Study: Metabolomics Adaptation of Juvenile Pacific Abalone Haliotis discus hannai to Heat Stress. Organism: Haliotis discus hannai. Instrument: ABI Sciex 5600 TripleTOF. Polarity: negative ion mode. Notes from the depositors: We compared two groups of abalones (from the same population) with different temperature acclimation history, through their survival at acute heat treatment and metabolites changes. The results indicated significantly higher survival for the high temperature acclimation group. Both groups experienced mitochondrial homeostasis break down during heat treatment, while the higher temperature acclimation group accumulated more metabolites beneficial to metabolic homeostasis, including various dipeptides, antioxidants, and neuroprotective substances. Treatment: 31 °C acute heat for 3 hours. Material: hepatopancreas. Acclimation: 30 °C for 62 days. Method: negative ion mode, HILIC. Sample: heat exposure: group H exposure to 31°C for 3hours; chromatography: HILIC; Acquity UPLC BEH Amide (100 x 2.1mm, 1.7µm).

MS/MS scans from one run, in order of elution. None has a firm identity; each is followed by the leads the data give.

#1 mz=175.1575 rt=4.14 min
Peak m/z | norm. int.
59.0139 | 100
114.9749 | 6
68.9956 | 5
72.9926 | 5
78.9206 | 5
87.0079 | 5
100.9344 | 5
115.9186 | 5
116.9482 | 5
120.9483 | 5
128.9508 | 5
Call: No annotation. The spectrum may be mixed.

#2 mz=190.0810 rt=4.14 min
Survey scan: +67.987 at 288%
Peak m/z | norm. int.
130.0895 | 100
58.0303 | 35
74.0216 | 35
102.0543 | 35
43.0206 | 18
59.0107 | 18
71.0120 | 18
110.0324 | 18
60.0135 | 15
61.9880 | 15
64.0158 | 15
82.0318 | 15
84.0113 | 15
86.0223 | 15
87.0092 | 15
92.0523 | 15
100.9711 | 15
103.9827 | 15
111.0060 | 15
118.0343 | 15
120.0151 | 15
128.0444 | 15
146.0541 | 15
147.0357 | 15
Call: Low-mass fragments fit 130.0895 C6H12NO2-.

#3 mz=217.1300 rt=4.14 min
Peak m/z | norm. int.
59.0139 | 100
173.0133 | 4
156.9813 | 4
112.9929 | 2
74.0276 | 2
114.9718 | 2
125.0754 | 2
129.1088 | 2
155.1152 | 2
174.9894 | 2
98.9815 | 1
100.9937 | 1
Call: Unassigned. The spectrum may be mixed.

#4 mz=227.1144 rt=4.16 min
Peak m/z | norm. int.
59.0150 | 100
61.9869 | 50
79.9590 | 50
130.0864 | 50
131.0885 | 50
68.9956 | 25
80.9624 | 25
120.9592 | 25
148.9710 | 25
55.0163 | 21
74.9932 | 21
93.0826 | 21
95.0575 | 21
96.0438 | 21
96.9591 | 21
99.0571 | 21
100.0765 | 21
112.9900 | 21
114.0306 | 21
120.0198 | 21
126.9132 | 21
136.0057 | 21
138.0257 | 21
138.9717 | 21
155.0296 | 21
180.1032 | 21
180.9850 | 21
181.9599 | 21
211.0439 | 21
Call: Low-mass fragments fit 59.0150 C2H3O2-.

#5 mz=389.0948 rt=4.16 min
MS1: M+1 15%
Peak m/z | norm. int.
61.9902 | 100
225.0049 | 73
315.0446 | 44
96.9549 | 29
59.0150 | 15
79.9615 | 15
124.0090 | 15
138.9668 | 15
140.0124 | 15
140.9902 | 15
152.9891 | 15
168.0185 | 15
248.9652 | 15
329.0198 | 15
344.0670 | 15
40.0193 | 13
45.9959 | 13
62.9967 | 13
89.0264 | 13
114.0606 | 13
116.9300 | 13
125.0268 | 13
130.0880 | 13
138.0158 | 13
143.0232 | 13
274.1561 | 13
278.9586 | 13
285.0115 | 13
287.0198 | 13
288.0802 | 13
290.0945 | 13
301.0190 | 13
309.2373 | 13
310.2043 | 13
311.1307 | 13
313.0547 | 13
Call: Low-mass fragments fit 59.0150 C2H3O2-, 40.0193 C2H2N-.

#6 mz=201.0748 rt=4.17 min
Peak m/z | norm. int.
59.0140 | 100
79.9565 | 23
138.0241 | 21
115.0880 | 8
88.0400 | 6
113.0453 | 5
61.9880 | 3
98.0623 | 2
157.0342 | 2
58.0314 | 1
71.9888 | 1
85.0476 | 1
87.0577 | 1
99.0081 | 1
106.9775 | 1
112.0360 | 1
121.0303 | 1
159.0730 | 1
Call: Low-mass fragments fit 59.0140 C2H3O2-. Candidate ion formulas, none certain: C9H13O5-, score 0.27.

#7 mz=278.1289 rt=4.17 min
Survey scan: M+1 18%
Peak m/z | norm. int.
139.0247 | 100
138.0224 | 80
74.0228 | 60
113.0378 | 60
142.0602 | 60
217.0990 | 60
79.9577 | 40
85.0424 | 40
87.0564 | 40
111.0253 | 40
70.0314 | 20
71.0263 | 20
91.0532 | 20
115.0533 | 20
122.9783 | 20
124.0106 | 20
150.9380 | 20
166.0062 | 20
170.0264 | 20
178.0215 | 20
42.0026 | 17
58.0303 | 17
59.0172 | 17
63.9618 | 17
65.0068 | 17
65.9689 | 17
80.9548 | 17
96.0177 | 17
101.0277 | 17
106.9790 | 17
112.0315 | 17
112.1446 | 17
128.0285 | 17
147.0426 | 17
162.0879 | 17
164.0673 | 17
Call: Low-mass fragments fit 87.0564 C3H7N2O-, 85.0424 C3H5N2O-, 71.0263 C2H3N2O-, 70.0314 C3H4NO-, 58.0303 C2H4NO-. Candidate ion formulas, none certain: C9H20N5O3S-, score 0.09.

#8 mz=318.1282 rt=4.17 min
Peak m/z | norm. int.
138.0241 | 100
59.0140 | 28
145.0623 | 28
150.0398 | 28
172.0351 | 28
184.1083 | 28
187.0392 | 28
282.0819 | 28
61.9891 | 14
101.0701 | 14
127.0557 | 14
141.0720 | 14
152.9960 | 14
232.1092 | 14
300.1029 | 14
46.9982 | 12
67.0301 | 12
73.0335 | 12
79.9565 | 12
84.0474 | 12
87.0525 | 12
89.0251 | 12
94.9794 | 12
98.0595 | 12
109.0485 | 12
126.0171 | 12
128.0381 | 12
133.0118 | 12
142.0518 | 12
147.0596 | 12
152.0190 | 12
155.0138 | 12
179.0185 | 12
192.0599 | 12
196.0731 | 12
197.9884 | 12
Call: Low-mass fragments fit 89.0251 C3H5O3-, 84.0474 C4H6NO-, 67.0301 C3H3N2-, 59.0140 C2H3O2-.

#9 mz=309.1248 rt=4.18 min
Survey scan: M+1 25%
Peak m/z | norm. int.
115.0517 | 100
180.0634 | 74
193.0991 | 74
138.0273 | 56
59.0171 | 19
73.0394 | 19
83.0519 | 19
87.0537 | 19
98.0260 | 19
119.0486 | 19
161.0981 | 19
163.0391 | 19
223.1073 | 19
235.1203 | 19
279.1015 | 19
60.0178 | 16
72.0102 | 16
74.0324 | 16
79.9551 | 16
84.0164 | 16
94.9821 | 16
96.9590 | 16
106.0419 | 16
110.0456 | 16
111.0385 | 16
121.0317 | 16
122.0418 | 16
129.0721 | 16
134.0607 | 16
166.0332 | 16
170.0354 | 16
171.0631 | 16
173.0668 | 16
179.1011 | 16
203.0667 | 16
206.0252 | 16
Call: Low-mass fragments fit 98.0260 C4H4NO2-, 72.0102 C2H2NO2-.

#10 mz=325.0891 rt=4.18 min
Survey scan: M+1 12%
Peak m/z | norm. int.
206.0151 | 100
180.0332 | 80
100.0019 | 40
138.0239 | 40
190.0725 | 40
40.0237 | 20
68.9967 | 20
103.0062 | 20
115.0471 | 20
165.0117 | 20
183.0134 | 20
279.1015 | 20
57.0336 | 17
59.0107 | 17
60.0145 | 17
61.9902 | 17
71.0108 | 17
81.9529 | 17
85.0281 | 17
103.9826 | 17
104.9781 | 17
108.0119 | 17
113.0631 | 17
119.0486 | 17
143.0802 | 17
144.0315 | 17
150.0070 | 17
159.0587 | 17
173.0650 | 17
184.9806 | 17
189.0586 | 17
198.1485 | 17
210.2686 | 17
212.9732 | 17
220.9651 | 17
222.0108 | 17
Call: Low-mass fragments fit 113.0631 C6H9O2-, 57.0336 C3H5O-.

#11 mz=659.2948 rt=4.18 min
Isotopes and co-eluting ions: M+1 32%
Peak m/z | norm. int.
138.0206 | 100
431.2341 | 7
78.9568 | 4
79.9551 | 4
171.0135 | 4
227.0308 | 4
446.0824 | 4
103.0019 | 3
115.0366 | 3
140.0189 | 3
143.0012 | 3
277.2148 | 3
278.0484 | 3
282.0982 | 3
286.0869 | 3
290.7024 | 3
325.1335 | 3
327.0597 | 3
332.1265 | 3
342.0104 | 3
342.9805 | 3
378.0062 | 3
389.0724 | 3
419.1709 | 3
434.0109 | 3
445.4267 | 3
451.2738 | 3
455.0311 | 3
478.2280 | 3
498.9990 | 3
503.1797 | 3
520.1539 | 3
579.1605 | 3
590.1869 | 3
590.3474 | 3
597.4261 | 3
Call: Candidate ion formulas, none certain: C37H43N2O9-, score 0.10.

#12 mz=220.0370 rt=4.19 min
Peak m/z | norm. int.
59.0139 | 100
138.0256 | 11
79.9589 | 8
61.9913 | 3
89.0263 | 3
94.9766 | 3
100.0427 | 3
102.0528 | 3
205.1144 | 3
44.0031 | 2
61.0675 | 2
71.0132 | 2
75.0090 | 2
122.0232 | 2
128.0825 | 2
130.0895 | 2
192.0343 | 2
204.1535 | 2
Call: Low-mass fragments fit 59.0139 C2H3O2-. Candidate ion formulas, none certain: C7H11NO5P-, score 0.65; C6H10N3O4S-, score 0.09. The first would be C7H12NO5P as [M-H]-.

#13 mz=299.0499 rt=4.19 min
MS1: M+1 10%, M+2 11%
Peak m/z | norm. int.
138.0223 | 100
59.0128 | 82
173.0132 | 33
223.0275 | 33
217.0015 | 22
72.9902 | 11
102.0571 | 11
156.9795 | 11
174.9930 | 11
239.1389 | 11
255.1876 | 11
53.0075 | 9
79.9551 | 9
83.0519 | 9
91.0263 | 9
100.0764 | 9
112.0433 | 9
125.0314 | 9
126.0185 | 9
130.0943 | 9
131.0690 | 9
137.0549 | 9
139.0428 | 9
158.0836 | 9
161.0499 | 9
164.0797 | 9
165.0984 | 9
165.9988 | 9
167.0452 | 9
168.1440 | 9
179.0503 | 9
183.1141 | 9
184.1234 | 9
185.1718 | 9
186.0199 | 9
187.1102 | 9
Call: Low-mass fragments fit 102.0571 C4H8NO2-, 59.0128 C2H3O2-.

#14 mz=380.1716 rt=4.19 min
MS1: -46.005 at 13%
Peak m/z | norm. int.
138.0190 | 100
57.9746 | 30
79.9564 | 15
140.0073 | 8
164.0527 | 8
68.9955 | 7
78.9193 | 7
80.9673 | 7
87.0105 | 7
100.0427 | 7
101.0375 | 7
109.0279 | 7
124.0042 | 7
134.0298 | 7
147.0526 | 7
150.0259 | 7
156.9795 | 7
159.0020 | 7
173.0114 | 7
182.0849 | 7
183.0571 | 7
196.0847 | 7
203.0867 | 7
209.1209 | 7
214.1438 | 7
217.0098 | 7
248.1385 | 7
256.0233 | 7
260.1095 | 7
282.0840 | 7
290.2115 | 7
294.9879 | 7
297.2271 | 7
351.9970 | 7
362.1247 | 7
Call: Low-mass fragments fit 100.0427 C4H6NO2-, 87.0105 C3H3O3-. Candidate ion formulas, none certain: C16H30NO7S-, score 0.10.

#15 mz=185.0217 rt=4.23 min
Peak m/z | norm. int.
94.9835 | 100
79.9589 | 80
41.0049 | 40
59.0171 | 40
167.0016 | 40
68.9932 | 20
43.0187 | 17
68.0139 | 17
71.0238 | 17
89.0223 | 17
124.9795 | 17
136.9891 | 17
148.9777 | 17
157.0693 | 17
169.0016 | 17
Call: Low-mass fragments fit 68.0139 C3H2NO-, 43.0187 C2H3O-, 41.0049 C2HO-.
